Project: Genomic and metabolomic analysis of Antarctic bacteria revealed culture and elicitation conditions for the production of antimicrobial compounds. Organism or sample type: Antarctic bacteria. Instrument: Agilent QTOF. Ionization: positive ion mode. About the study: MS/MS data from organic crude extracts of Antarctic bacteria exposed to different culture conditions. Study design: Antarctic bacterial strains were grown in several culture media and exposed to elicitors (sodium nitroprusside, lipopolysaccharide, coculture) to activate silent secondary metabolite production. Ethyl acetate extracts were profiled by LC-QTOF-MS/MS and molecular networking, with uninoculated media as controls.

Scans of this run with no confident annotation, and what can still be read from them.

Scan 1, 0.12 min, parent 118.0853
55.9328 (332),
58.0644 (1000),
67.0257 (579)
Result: Best ion formula, uncertain: C5H12NO2+.
Assigned peaks: 58.0644: C3H8N+ loss of C2H4O2

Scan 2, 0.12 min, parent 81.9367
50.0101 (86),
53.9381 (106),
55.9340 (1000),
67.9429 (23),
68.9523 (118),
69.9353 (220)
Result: Reads as inorganic or metal-containing ion.

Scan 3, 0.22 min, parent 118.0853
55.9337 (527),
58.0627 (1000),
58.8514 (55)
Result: Ion formula C5H12NO2+; adduct and structure open. A better scan would help confirm this. Some main peaks are unassigned, so the spectrum may be mixed.

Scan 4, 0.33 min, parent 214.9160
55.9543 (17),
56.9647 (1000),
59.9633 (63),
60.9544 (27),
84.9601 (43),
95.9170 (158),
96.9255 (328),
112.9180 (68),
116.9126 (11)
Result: Reads as inorganic or metal-containing ion.

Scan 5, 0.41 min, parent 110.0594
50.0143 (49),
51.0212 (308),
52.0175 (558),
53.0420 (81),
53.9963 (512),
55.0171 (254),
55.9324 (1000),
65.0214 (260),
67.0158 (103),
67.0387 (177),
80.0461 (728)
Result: Ion formula C6H8NO+; adduct and structure open. A better scan would help confirm this.

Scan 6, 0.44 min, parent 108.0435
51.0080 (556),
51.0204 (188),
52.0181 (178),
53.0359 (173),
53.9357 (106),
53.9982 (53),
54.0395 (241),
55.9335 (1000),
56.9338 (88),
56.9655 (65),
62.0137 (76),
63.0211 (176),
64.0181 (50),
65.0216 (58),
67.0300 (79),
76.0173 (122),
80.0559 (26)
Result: Best ion formula, uncertain: C6H6NO+. A better scan would help confirm this. Some main peaks are unassigned, so the spectrum may be mixed.

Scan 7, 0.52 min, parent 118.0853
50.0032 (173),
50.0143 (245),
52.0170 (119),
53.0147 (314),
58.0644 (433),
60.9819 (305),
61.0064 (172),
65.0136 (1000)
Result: Ion formula C5H12NO2+; adduct and structure open. A better scan would help confirm this. Some main peaks are unassigned, so the spectrum may be mixed.

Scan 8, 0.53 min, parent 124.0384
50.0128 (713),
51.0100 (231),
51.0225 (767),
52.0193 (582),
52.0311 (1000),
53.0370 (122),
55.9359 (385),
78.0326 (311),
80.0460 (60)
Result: [M+H]+ of C6H5NO2; best candidate, uncertain: nicotinic acid, O=C(O)c1cccnc1.
Assigned peaks: 51.0225: C4H3+ loss of C2H3NO2; 52.0193: C3H2N+ loss of C3H4O2; 78.0326: C5H4N+ loss of CH2O2
Structure candidates for C6H5NO2 [M+H]+, most likely first: 63% nicotinic acid, O=C(O)c1cccnc1; 8% Isonicotinic acid, O=C(O)c1ccncc1; 29% none of these

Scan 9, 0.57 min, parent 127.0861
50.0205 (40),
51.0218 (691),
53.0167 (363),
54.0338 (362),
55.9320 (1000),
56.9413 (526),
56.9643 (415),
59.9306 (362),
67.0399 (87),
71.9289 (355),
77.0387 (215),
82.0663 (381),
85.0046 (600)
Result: Likely formula C6H10N2O ([M+H]+, ion C6H11N2O+). Some main peaks are unassigned, so the spectrum may be mixed.

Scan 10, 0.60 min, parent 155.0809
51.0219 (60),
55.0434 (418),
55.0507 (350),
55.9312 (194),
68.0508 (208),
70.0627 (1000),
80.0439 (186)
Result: Likely formula C7H10N2O2 ([M+H]+, ion C7H11N2O2+). Some main peaks are unassigned, so the spectrum may be mixed.

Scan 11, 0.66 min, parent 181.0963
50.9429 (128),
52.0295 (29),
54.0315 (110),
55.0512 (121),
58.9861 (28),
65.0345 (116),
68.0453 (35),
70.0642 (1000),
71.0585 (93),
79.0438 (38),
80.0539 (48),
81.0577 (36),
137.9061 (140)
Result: Ion formula C9H13N2O2+; adduct and structure open. A better scan would help confirm this.
Assigned peaks: 70.0642: C4H8N+ loss of C5H5NO2

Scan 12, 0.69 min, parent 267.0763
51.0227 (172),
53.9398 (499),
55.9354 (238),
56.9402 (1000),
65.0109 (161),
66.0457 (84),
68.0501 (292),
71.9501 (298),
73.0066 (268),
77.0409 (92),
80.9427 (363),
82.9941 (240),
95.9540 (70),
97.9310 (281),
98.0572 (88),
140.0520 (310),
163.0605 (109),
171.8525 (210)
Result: Best ion formula, uncertain: C15H11N2O3+. A better scan would help confirm this. Some main peaks are unassigned, so the spectrum may be mixed.

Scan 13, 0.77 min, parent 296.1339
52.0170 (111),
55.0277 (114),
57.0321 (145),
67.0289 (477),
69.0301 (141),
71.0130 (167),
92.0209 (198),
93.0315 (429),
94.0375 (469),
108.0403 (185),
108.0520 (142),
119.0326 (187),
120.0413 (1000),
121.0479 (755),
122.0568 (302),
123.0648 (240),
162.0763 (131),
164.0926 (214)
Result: Likely N6,N6-Dimethyladenosine, CN(C)c1ncnc2c1ncn2C1OC(CO)C(O)C1O (C12H17N5O4, [M+H]+).
Assigned peaks: 52.0170: C3H2N+; 55.0277: C2H3N2+; 67.0289: C3H3N2+; 71.0130: C3H3O2+; 119.0326: C4H7O4+ loss of C8H11N5; 164.0926: C7H10N5+ (piece *n1cnc2c(N(C)C)ncnc21)
Structure candidates for C12H17N5O4 [M+H]+, most likely first: 75% N6,N6-Dimethyladenosine, CN(C)c1ncnc2c1ncn2C1OC(CO)C(O)C1O; 25% none of these

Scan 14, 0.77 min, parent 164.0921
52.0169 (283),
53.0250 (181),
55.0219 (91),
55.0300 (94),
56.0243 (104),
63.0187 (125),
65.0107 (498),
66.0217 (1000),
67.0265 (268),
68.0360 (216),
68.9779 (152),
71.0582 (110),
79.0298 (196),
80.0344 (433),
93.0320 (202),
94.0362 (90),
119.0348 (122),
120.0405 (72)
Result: Likely 6-dimethylaminopurine, CN(C)c1ncnc2nc[nH]c12 (C7H9N5, [M+H]+).
Assigned peaks: 52.0169: C3H2N+ loss of C4H8N4; 55.0300: C2H3N2+ loss of C5H7N3; 79.0298: C4H3N2+ loss of C3H7N3; 119.0348: C5H3N4+ loss of C2H7N
Structure candidates for C7H9N5 [M+H]+, most likely first: 85% 6-dimethylaminopurine, CN(C)c1ncnc2nc[nH]c12; 15% none of these

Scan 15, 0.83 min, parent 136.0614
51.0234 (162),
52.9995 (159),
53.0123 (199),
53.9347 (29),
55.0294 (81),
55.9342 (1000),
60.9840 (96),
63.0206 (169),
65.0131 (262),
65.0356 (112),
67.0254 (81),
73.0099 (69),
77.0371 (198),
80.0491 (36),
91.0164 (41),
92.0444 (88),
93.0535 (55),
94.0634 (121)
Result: Ion formula C5H6N5+; adduct and structure open. A better scan would help confirm this. Some main peaks are unassigned, so the spectrum may be mixed.

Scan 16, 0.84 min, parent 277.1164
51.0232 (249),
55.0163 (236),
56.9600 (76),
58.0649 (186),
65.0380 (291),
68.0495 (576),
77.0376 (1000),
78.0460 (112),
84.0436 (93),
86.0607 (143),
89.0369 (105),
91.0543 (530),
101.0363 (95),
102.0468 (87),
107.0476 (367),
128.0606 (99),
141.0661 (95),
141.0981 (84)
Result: Tentatively cyclo(3-Hydroxy-Pro-Tyr), O=C1NC(Cc2ccc(O)cc2)C(=O)N2CC(O)CC12 or a related isomer (C14H16N2O4, [M+H]+).
Assigned peaks: 51.0232: C4H3+; 55.0163: C3H3O+; 58.0649: C3H8N+; 65.0380: C5H5+; 68.0495: C4H6N+; 77.0376: C6H5+; 84.0436: C4H6NO+ loss of C10H11NO3; 86.0607: C4H8NO+ loss of C10H9NO3; 89.0369: C7H5+ loss of C7H12N2O4; 91.0543: C7H7+ loss of C7H10N2O4; 107.0476: C7H7O+ loss of C7H10N2O3; 141.0661: C6H9N2O2+ loss of C8H8O2
Structure candidates for C14H16N2O4 [M+H]+, most likely first: 60% cyclo(3-Hydroxy-Pro-Tyr), O=C1NC(Cc2ccc(O)cc2)C(=O)N2CC(O)CC12; 40% none of these

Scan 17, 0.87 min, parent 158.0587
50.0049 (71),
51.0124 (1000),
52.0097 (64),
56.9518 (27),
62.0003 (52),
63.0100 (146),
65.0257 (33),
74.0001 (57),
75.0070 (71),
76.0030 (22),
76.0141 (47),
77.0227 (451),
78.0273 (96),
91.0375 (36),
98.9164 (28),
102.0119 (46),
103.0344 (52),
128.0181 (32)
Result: Best ion formula, uncertain: C8H9NNaO+. This ion alone may not settle the call. Some main peaks are unassigned, so the spectrum may be mixed.

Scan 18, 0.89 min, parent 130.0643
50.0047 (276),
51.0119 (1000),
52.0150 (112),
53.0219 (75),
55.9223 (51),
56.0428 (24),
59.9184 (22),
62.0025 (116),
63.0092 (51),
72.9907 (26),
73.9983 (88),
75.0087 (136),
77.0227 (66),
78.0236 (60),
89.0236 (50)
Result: Ion formula C9H8N+; adduct and structure open. A better scan would help confirm this. Some main peaks are unassigned, so the spectrum may be mixed.

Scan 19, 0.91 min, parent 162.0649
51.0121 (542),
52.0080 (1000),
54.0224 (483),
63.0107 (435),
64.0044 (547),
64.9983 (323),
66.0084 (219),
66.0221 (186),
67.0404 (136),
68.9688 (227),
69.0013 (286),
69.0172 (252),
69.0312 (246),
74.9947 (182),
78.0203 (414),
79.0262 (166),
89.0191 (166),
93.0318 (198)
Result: Best ion formula, uncertain: C8H8N3O+. A better scan would help confirm this. Some main peaks are unassigned, so the spectrum may be mixed.

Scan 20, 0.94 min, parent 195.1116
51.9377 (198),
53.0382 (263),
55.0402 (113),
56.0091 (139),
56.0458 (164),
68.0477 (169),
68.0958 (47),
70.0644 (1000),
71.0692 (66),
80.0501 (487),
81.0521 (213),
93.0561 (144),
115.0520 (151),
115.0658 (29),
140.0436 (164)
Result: Best ion formula, uncertain: C10H15N2O2+.
Assigned peaks: 53.0382: C4H5+ loss of C6H10N2O2; 68.0477: C4H6N+ loss of C6H9NO2; 70.0644: C4H8N+ loss of C6H7NO2; 80.0501: C5H6N+ loss of C5H9NO2

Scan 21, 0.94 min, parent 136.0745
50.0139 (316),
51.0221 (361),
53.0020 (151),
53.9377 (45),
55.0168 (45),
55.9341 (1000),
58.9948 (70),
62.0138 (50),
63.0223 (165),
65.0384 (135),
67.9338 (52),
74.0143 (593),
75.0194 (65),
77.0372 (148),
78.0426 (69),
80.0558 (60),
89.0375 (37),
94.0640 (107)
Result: Best ion formula, uncertain: C8H10NO+.
Assigned peaks: 51.0221: C4H3+ loss of C4H7NO; 53.0020: C3HO+ loss of C5H9N; 55.0168: C3H3O+ loss of C5H7N; 63.0223: C5H3+ loss of C3H7NO; 65.0384: C5H5+ loss of C3H5NO; 77.0372: C6H5+ loss of C2H5NO; 94.0640: C6H8N+ loss of C2H2O

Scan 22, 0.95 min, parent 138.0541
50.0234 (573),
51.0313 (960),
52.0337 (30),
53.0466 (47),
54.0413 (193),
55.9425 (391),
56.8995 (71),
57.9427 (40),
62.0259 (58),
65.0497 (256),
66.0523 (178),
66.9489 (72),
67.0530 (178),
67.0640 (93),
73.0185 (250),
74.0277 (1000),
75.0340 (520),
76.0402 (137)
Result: Ion formula C7H8NO2+; adduct and structure open. Some main peaks are unassigned, so the spectrum may be mixed.

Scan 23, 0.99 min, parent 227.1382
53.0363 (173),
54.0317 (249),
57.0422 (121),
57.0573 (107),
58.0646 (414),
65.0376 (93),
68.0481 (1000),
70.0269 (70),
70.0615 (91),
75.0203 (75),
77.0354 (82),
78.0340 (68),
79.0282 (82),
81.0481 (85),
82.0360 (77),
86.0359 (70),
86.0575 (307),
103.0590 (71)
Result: Best ion formula, uncertain: C11H19N2O3+.
Assigned peaks: 58.0646: C3H8N+ loss of C8H11NO3; 65.0376: C5H5+ loss of C6H14N2O3; 68.0481: C4H6N+ loss of C7H13NO3; 70.0269: C3H4NO+ loss of C8H15NO2; 78.0340: C5H4N+ loss of C6H15NO3; 79.0282: C4H3N2+ loss of C7H16O3

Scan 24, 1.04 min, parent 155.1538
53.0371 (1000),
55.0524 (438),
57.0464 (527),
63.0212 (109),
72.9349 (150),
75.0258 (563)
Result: Ion formula C9H19N2+; adduct and structure open. A better scan would help confirm this. Some main peaks are unassigned, so the spectrum may be mixed.

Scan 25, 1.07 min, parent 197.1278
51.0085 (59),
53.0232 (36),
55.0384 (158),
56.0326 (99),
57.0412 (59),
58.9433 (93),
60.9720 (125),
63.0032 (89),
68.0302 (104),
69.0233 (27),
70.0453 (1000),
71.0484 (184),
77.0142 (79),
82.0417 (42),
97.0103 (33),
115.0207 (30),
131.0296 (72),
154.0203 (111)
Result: Best ion formula, uncertain: C10H17N2O2+. A better scan would help confirm this. Some main peaks are unassigned, so the spectrum may be mixed.
